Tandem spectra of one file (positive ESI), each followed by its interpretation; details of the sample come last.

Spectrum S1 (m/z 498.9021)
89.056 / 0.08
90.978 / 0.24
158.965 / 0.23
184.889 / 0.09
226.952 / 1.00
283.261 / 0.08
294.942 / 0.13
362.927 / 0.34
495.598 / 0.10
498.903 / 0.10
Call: Reads as inorganic or metal-containing ion. It comes off at 14.5 min.

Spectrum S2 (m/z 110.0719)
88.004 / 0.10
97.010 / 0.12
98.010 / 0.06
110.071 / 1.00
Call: Ion formula C5H8N3+; adduct and structure open. A better scan would help confirm this. It comes off at 14.5 min.

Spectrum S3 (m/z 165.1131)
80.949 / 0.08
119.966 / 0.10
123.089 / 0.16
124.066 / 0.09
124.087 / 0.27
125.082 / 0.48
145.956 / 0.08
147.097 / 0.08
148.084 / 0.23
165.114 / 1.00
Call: Ion formula C8H13N4+; adduct and structure open. A better scan would help confirm this. It comes off at 14.5 min.

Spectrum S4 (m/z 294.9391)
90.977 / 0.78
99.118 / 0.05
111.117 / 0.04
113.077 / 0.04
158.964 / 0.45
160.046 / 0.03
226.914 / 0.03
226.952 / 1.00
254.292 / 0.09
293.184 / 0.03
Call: Reads as salt cluster ion (C4O4F6Na3+). It comes off at 14.5 min.

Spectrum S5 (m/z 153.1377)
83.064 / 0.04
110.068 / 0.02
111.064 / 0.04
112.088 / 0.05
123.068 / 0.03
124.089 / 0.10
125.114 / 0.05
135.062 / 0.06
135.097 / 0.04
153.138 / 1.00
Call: Ion formula probably C9H17N2+. A better scan would help confirm this. It comes off at 14.5 min.

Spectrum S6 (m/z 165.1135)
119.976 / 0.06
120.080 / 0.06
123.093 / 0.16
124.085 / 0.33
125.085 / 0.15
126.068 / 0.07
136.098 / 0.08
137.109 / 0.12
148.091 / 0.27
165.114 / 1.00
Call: Ion formula C8H13N4+; adduct and structure open. A better scan would help confirm this. It comes off at 14.5 min.

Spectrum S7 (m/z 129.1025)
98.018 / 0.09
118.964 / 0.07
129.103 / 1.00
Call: Ion formula C6H13N2O+; adduct and structure open. A better scan would help confirm this. It comes off at 14.5 min.

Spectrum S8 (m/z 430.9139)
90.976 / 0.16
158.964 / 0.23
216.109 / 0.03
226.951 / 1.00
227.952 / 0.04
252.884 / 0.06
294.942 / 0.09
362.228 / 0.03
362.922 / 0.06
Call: Reads as inorganic or metal-containing ion. It comes off at 14.5 min.

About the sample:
Organism: Citrus sinensis
Acquired on: maXis 4G
Preparation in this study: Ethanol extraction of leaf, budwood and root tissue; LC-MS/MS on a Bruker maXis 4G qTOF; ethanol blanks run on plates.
Disease rating: 2.5
Setting: orchard grove
Genotype: rootstock Swingle
Material: Leaf
Strain: Valencia scion
Extract: ethanol
Dataset: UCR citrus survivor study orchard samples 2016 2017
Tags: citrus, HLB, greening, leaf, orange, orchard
